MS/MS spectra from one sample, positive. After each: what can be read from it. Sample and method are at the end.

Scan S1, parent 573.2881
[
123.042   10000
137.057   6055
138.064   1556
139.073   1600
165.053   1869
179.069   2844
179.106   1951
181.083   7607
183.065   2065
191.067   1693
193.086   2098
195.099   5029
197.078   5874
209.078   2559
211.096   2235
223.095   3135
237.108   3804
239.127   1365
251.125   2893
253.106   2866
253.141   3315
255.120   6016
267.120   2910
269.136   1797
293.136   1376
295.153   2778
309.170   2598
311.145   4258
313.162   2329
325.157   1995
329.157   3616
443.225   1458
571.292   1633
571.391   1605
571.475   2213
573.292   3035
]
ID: Tentative formulas, best first: C26H46NaO12+, score 0.14. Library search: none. Retention time: 644 s.

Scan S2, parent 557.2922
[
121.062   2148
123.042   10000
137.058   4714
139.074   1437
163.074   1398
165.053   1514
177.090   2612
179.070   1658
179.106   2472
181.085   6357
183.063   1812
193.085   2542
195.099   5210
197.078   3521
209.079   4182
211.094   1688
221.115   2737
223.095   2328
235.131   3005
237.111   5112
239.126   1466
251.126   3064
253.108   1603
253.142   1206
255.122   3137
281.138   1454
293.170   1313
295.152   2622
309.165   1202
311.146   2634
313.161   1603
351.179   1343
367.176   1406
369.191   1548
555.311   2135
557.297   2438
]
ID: Tentative formulas, best first: C26H46NaO11+, score 0.12. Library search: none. Retention time: 647 s.

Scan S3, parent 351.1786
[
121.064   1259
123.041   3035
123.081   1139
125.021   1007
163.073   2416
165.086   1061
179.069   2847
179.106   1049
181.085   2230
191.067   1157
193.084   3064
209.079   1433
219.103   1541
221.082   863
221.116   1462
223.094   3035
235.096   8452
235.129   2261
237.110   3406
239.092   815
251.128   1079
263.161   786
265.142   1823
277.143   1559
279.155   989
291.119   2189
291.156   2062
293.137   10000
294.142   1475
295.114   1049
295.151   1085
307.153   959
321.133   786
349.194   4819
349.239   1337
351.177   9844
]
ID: Likely formula C17H28O6 ([M+Na]+, ion C17H28NaO6+). Confidence 0.81. Retention time: 649 s.
Peak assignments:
- 351.177: C17H28NaO6+ precursor
- 321.133: C15H22NaO6+ (C2H6 lost)
- 295.114: C13H20NaO6+ (C4H8 lost)
- 291.156: C15H24NaO4+ (C2H4O2 lost)
- 291.119: C14H20NaO5+ (C3H8O lost)
- 279.155: C14H24NaO4+ (C3H4O2 lost)
- 263.161: C14H24NaO3+ (C3H4O3 lost)
- 239.092: C12H15O5+
- 235.096: C11H16NaO4+
- 223.094: C10H16NaO4+
- 191.067: C9H12NaO3+
- 163.073: C8H12NaO2+
- 125.021: C4H6NaO3+
- 123.081: C8H11O+

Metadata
Organism or sample type: Ceratotherium simum simum
Instrument: maXis
Preparation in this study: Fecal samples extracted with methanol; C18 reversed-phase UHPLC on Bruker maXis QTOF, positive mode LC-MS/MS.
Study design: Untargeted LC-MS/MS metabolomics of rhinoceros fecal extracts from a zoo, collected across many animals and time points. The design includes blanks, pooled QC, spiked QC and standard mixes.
Material: feces
Extract: methanol
Method: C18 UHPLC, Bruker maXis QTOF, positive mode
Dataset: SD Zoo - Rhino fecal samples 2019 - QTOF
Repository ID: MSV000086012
